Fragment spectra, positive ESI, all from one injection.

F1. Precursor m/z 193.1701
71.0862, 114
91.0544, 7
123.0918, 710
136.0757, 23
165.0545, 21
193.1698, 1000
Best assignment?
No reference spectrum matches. Formula: undetermined. Eluted at 1.6 min.

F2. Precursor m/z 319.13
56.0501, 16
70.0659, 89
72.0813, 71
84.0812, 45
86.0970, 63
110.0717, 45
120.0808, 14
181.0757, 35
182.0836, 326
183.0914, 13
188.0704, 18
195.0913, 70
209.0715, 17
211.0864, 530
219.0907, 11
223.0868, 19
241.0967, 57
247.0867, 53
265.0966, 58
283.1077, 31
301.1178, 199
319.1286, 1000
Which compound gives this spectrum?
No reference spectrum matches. Formula: undetermined. Eluted at 1.6 min.

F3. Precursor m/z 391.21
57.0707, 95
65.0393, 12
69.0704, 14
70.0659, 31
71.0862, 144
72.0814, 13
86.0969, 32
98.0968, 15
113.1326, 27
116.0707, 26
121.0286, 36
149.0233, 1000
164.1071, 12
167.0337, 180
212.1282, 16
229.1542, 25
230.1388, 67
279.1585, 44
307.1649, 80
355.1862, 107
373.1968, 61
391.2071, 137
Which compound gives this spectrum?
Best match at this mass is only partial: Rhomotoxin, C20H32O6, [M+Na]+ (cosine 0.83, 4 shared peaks). Formula: undetermined. Eluted at 1.5 min.

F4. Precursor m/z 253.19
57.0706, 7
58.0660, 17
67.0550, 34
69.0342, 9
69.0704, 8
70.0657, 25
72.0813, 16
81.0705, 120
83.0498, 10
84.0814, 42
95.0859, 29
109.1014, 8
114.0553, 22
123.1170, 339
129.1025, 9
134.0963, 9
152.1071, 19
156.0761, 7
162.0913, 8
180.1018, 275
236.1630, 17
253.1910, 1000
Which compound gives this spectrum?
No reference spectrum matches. Formula: undetermined. Eluted at 1.5 min.

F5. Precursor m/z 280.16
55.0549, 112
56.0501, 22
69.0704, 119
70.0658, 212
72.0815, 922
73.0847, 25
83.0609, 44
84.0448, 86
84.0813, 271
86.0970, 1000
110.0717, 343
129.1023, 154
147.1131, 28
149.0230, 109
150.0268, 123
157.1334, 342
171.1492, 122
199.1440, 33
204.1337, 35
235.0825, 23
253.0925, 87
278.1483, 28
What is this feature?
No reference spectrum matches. Formula: undetermined. Eluted at 1.5 min.

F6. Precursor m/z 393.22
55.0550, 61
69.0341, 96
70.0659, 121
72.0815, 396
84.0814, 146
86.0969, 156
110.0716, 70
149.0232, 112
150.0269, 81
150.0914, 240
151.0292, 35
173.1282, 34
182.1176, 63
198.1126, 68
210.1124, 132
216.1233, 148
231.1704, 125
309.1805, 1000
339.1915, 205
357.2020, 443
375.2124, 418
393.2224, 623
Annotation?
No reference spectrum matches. Formula: undetermined. Eluted at 1.5 min.

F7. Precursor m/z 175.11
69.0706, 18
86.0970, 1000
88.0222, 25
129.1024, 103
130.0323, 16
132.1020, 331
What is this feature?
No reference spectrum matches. Formula: undetermined. Eluted at 1.6 min.

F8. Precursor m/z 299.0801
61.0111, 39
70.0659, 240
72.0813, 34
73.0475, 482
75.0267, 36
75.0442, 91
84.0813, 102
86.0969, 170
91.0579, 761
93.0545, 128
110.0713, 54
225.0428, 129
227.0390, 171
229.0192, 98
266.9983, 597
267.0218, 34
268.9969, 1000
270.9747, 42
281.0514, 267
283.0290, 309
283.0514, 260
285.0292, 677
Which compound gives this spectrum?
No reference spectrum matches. Formula: undetermined. Eluted at 1.6 min.

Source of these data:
Organism: Fusarium avenaceum
Instrument: Q Exactive Plus
Preparation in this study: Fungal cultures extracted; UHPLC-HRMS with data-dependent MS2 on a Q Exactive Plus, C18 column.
Method: UHPLC-HRMS ddMS2 C18 Q Exactive Plus
Project: environmental fungi dataset 01
Keywords: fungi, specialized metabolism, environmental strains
